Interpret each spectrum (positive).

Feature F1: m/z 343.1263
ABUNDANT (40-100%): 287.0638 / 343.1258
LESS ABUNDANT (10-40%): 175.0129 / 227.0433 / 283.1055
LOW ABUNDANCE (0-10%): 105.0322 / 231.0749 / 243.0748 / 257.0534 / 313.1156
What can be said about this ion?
Neutral losses: C4H8 to 287.0638, C2H4O2 to 283.1055. RT 12.0 min.

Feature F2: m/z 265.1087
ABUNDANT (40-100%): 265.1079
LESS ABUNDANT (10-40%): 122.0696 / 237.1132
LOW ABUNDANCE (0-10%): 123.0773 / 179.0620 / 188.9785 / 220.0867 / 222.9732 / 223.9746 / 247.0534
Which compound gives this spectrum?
Neutral losses: CO to 237.1132, CH3NO to 220.0867. RT 4.0 min.

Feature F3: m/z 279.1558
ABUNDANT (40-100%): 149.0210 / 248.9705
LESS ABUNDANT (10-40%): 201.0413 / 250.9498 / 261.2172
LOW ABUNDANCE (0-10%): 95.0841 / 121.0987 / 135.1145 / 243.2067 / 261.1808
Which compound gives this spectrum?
Tentative composition C14H24NaO4+. RT 3.6 min.

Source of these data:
Organism: Homo sapiens
MS platform: LTQ Orbitrap Velos
Study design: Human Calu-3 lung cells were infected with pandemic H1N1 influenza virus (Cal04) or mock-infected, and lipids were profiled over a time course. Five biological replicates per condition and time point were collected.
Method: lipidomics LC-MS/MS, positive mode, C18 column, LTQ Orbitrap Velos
Material: cultured lung cells, lipid extract
Strain: Calu-3
Time: 0 h
Treatment: pandemic H1N1 influenza virus (Cal04)
Extract: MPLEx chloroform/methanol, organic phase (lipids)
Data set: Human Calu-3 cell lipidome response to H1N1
